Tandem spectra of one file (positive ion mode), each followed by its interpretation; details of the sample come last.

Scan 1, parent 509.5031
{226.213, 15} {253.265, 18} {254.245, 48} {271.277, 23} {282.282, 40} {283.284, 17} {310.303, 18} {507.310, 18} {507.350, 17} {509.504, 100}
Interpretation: Tentative composition C32H65N2O2+. A better scan would help confirm this. Elutes at 584 s.

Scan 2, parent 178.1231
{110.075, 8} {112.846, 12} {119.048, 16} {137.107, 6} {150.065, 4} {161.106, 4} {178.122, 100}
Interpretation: Tentative composition C11H16NO+. Elutes at 586 s.

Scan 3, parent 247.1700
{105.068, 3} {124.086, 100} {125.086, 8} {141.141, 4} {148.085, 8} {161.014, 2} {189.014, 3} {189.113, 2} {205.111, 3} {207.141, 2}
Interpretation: Tentative composition C16H23O2+. A better scan would help confirm this. Much of the strong signal is not assigned to this ion. Elutes at 590 s.

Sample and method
Organism or sample type: Homo sapiens
Instrument: maXis
Study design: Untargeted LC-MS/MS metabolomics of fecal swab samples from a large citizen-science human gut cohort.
Sample: material: feces; extract: 90% ethanol, resuspended in 50% methanol
Study: AmericanGut3K dataset
